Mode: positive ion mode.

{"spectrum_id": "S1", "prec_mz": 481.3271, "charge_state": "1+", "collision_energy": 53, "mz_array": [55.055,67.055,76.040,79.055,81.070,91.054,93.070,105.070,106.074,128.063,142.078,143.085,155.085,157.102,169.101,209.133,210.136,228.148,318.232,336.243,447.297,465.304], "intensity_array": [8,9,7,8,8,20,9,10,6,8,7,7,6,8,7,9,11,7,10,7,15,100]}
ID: Ion formula C26H45N2O6+; adduct and structure open. A better scan would help confirm this. RT 1.9 min.

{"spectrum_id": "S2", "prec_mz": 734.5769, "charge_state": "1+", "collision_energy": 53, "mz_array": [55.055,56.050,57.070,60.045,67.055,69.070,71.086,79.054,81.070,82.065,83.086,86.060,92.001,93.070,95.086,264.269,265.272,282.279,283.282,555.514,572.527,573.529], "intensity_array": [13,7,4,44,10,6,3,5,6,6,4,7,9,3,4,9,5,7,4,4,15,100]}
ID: Ion formula probably C40H80NO10+. RT 2.3 min.

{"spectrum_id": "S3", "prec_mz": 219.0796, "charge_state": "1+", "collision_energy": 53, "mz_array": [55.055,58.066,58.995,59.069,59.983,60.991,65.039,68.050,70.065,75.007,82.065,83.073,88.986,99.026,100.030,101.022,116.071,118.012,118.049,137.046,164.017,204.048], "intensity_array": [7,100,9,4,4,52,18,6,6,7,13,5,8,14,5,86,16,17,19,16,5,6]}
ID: Ion C8H15N2O3S+, likely [M+H]+ of C8H14N2O3S; structure open. RT 1.5 min.

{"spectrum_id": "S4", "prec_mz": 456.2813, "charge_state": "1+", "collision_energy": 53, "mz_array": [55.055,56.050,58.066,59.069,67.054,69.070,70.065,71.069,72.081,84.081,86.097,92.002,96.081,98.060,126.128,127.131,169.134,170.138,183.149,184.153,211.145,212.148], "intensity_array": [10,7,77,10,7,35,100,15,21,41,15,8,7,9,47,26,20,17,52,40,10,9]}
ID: Ion formula probably C21H38N5O6+. The call may need more than this one scan. Confidence 0.76. RT 2.3 min.
Assigned peaks: m/z 211.145 C11H19N2O2+; m/z 183.149 C10H19N2O+; m/z 169.134 C9H17N2O+; m/z 126.128 C8H16N+; m/z 98.060 C5H8NO+; m/z 96.081 C6H10N+; m/z 86.097 C5H12N+; m/z 84.081 C5H10N+; m/z 72.081 C4H10N+; m/z 70.065 C4H8N+; m/z 69.070 C5H9+; m/z 67.054 C5H7+; m/z 58.066 C3H8N+; m/z 56.050 C3H6N+; m/z 55.055 C4H7+

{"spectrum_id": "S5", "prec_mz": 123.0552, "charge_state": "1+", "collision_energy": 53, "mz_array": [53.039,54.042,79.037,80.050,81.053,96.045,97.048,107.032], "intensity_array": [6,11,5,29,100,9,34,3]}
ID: Ion formula C6H7N2O+; adduct and structure open. Much of the strong signal is not assigned to this ion. RT 1.6 min.

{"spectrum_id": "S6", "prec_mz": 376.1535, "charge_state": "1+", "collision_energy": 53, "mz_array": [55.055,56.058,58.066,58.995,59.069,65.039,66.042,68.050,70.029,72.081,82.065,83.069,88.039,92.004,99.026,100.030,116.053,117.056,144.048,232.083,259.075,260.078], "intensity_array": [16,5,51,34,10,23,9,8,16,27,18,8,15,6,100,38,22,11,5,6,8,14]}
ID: By mass alone: 88.039 C3H6NO2+, 82.065 C5H8N+, 72.081 C4H10N+, 70.029 C3H4NO+, 68.050 C4H6N+, 65.039 C5H5+, 58.066 C3H8N+, 55.055 C4H7+. RT 1.8 min.

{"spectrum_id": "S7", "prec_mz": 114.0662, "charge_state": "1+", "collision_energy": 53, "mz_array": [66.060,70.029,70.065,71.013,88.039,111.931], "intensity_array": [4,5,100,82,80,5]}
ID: Ion C4H8N3O+, likely [M+H]+ of C4H7N3O; structure open. Much of the strong signal is not assigned to this ion. RT 1.8 min.

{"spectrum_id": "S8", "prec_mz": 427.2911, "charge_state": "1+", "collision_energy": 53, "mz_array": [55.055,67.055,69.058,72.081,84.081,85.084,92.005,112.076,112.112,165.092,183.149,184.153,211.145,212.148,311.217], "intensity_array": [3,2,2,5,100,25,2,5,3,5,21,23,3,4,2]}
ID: Candidate ion formulas, none certain: C21H39N4O5+ (63% of fragment height). By mass alone: 84.081 C5H10N+, 72.081 C4H10N+. Possible markers: 84.081 (lysine or pipecolate immonium). RT 1.7 min.

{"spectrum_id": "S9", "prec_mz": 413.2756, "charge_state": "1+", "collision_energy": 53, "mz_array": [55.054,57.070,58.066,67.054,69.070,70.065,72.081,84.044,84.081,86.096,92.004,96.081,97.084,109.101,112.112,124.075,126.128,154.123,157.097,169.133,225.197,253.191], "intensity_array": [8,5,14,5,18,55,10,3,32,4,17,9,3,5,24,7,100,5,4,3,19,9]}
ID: Candidate ion formulas, none certain: C20H37N4O5+ (94% of fragment height). Top candidate: [M+H]+ of C20H36N4O5. If C20H37N4O5+: main product ions: 253.191 C14H25N2O2+, 225.197 C13H25N2O+, 154.123 C9H16NO+, 126.128 C8H16N+, 124.075 C7H10NO+, 112.112 C7H14N+, 109.101 C8H13+, 96.081 C6H10N+, 84.081 C5H10N+, 72.081 C4H10N+, 70.065 C4H8N+, 69.070 C5H9+, 67.054 C5H7+, 58.066 C3H8N+, 57.070 C4H9+, 55.054 C4H7+. RT 2.4 min.

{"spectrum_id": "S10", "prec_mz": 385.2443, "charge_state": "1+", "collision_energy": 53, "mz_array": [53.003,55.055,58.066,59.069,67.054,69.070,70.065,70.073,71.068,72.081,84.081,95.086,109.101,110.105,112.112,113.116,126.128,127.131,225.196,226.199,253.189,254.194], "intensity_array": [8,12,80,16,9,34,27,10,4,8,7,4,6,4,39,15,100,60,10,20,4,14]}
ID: By mass alone: 126.128 C8H16N+, 112.112 C7H14N+, 109.101 C8H13+, 84.081 C5H10N+, 72.081 C4H10N+, 70.065 C4H8N+, 69.070 C5H9+, 67.054 C5H7+, 58.066 C3H8N+, 55.055 C4H7+. Possible markers: 70.065 (proline immonium). RT 1.7 min.

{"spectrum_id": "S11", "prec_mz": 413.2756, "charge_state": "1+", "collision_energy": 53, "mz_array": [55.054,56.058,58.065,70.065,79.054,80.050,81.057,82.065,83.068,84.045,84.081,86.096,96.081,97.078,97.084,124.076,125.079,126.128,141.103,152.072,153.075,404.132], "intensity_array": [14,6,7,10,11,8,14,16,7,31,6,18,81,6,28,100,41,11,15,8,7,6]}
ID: By mass alone: 141.103 C7H13N2O+, 126.128 C8H16N+, 124.076 C7H10NO+, 96.081 C6H10N+, 86.096 C5H12N+, 84.081 C5H10N+, 84.045 C4H6NO+, 82.065 C5H8N+, 80.050 C5H6N+, 79.054 C6H7+, 70.065 C4H8N+, 58.065 C3H8N+, 55.054 C4H7+. Possible markers: 86.096 (leucine or isoleucine immonium), 84.045 (glutamate or glutamine fragment). RT 2.4 min.

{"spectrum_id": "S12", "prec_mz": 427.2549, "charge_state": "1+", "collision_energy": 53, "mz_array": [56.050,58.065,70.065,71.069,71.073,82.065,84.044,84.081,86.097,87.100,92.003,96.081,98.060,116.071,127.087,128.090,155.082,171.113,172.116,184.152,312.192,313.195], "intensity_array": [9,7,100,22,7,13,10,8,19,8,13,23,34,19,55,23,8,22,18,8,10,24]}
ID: Ion formula probably C20H35N4O6+. Confidence 0.57. RT 2.4 min.
Candidates for C20H34N4O6 [M+H]+, with the chance of each: CC(C)CC(NC(=O)C1CCCN1C(=O)C(N)C(C)O)C(=O)N1CCCC1C(=O)O (in silico) 6%; CCC(C)C(NC(=O)C1CCCN1C(=O)C(N)C(C)O)C(=O)N1CCCC1C(=O)O (in silico) 5%; not listed 89%
Assigned peaks: m/z 312.192 C15H26N3O4+; m/z 171.113 C8H15N2O2+; m/z 155.082 C7H11N2O2+; m/z 127.087 C6H11N2O+; m/z 116.071 C5H10NO2+; m/z 98.060 C5H8NO+; m/z 96.081 C6H10N+; m/z 86.097 C5H12N+; m/z 84.081 C5H10N+; m/z 84.044 C4H6NO+; m/z 82.065 C5H8N+; m/z 70.065 C4H8N+; m/z 58.065 C3H8N+; m/z 56.050 C3H6N+

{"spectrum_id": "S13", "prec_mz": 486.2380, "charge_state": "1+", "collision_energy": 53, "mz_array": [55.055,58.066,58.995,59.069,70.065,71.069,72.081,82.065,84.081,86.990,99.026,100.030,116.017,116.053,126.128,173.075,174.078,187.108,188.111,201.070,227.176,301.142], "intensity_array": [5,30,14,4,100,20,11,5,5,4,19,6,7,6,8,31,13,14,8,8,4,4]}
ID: By mass alone: 126.128 C8H16N+, 84.081 C5H10N+, 72.081 C4H10N+, 70.065 C4H8N+, 58.066 C3H8N+, 55.055 C4H7+. Possible markers: 70.065 (proline immonium). RT 1.8 min.

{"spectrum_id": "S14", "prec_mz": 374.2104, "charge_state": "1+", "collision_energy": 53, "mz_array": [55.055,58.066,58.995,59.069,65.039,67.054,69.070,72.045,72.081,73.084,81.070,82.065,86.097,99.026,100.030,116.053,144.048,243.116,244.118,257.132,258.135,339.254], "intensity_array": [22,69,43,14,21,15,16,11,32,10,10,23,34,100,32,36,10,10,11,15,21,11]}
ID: Candidate ion formulas, none certain: C17H32N3O4S+ (76% of fragment height). By mass alone: 86.097 C5H12N+, 82.065 C5H8N+, 81.070 C6H9+, 72.081 C4H10N+, 72.045 C3H6NO+, 69.070 C5H9+, 67.054 C5H7+, 65.039 C5H5+, 58.066 C3H8N+, 55.055 C4H7+. Possible markers: 86.097 (leucine or isoleucine immonium). RT 1.3 min.

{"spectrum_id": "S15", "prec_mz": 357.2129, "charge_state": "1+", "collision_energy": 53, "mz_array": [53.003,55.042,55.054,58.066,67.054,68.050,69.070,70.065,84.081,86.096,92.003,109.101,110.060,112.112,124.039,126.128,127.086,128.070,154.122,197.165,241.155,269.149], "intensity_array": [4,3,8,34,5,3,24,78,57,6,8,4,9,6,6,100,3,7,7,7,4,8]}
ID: Ion formula probably C16H29N4O5+. The call may need more than this one scan. Confidence 0.83. RT 2.4 min.
Candidates for C16H28N4O5 [M+H]+, with the chance of each: CC(=O)NC(C)C(=O)NC(CCCCN)C(=O)N1CCCC1C(=O)O (in silico) 13%; not listed 87%
Assigned peaks: m/z 269.149 C13H21N2O4+ (C3H8N2O lost); m/z 241.155 C12H21N2O3+; m/z 197.165 C11H21N2O+; m/z 154.122 C9H16NO+; m/z 128.070 C6H10NO2+; m/z 126.128 C8H16N+; m/z 124.039 C6H6NO2+; m/z 112.112 C7H14N+; m/z 110.060 C6H8NO+; m/z 86.096 C5H12N+; m/z 84.081 C5H10N+; m/z 70.065 C4H8N+; m/z 69.070 C5H9+; m/z 67.054 C5H7+; m/z 58.066 C3H8N+; m/z 55.054 C4H7+; m/z 53.003 C3HO+

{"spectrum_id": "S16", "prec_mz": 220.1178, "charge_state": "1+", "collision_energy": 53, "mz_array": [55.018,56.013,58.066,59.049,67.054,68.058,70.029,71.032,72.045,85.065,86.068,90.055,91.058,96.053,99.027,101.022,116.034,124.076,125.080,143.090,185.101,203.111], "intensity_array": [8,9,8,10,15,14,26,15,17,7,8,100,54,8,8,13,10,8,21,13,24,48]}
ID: Likely pantothenic acid, CC(C)(CO)C(O)C(=O)NCCC(=O)O (C9H17NO5, [M+H]+). Confidence 0.80. RT 1.7 min.
Candidates for C9H17NO5 [M+H]+, with the chance of each: pantothenic acid, CC(C)(CO)C(O)C(=O)NCCC(=O)O 80%; 3-[(2,4-dihydroxy-4-methylpentanoyl)amino]propanoic acid, CC(C)(O)CC(O)C(=O)NCCC(=O)O 3%; not listed 17%
Assigned peaks: m/z 124.076 C7H10NO+ (C2H8O4 lost); m/z 116.034 C4H6NO3+ from *C(=O)NCCC(=O)O; m/z 101.022 C4H5O3+; m/z 90.055 C3H8NO2+; m/z 85.065 C5H9O+; m/z 72.045 C3H6NO+; m/z 70.029 C3H4NO+; m/z 67.054 C5H7+; m/z 59.049 C3H7O+; m/z 58.066 C3H8N+; m/z 56.013 C2H2NO+; m/z 55.018 C3H3O+

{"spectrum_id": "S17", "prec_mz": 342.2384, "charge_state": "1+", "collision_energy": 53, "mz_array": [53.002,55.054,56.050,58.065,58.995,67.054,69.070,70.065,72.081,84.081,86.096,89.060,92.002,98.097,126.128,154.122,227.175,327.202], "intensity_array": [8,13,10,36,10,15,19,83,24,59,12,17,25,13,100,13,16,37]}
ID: Ion formula probably C17H32N3O4+. The call may need more than this one scan. Confidence 0.79. RT 1.7 min.
Assigned peaks: m/z 227.175 C12H23N2O2+; m/z 154.122 C9H16NO+; m/z 126.128 C8H16N+; m/z 98.097 C6H12N+; m/z 92.002 C4N2O+•; m/z 86.096 C5H12N+; m/z 84.081 C5H10N+; m/z 72.081 C4H10N+; m/z 70.065 C4H8N+; m/z 69.070 C5H9+; m/z 67.054 C5H7+; m/z 58.065 C3H8N+; m/z 56.050 C3H6N+; m/z 55.054 C4H7+; m/z 53.002 C3HO+

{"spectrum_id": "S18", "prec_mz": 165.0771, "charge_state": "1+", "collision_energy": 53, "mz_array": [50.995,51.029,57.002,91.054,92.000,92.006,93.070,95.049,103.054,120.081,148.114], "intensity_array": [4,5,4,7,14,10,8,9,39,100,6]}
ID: Ion formula C7H9N4O+; adduct and structure open. A better scan would help confirm this. Much of the strong signal is not assigned to this ion. RT 2.2 min.

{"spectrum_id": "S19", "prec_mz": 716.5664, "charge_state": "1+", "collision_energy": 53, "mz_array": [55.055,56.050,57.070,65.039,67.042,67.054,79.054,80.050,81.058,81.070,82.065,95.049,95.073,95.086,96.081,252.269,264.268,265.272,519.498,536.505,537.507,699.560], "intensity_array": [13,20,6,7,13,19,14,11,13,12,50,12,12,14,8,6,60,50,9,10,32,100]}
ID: Ion formula probably C40H78NO9+. Likely class: Sphingolipids. Confidence 0.84. RT 1.8 min.
Assigned peaks: m/z 536.505 C34H66NO3+; m/z 264.268 C18H34N+; m/z 252.269 C17H34N+; m/z 96.081 C6H10N+; m/z 95.086 C7H11+; m/z 95.049 C6H7O+; m/z 82.065 C5H8N+; m/z 81.070 C6H9+; m/z 80.050 C5H6N+; m/z 79.054 C6H7+; m/z 67.054 C5H7+; m/z 65.039 C5H5+; m/z 57.070 C4H9+; m/z 56.050 C3H6N+; m/z 55.055 C4H7+

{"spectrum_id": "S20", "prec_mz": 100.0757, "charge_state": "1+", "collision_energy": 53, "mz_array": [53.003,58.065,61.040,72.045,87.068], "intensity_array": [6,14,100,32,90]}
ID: Ion formula C5H10NO+; adduct and structure open. Confidence 0.90. RT 2.3 min.
Assigned peaks: m/z 72.045 C3H6NO+ (C2H4 lost); m/z 58.065 C3H8N+ (C2H2O lost); m/z 53.003 C3HO+ (C2H9N lost)

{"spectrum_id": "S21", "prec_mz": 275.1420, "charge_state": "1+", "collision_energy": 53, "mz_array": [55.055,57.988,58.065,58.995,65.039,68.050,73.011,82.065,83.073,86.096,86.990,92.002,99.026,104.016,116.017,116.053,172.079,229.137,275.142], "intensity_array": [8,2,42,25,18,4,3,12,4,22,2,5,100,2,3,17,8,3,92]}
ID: Ion C12H23N2O3S+, likely [M+H]+ of C12H22N2O3S; structure open. Likely class: Carboxylic acids and derivatives. Confidence 0.87. RT 1.4 min.
Candidates for C12H22N2O3S [M+H]+, with the chance of each: CCC(C)C(NC(=O)C1CSC(C)(C)N1)C(=O)O (in silico) 12%; CC(C)CC(NC(=O)C1CSC(C)(C)N1)C(=O)O (in silico) 6%; not listed 82%
Assigned peaks: m/z 275.142 C12H23N2O3S+ (precursor); m/z 172.079 C8H14NOS+; m/z 116.053 C5H10NS+; m/z 99.026 C5H7S+; m/z 86.096 C5H12N+; m/z 82.065 C5H8N+; m/z 68.050 C4H6N+; m/z 65.039 C5H5+; m/z 58.995 C2H3S+; m/z 58.065 C3H8N+; m/z 55.055 C4H7+

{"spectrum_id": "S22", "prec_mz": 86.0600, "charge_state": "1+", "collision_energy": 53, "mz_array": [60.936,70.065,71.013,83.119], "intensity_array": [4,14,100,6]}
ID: Ion formula probably C4H8NO+. Much of the strong signal is not assigned to this ion. RT 2.3 min.

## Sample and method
Source: Mus musculus
Mass spectrometer: Thermo Q Exactive Orbitrap
Sample metadata: time: 4 h after injection; material: duodenum intestinal content; dose: 3 µg per mouse; treatment: intracerebroventricular leptin; sample source: Intestinal content; chromatography: HILIC; Merck SeQuant ZIC-HILIC (150 x 2.1 mm, 5 µm)
Project: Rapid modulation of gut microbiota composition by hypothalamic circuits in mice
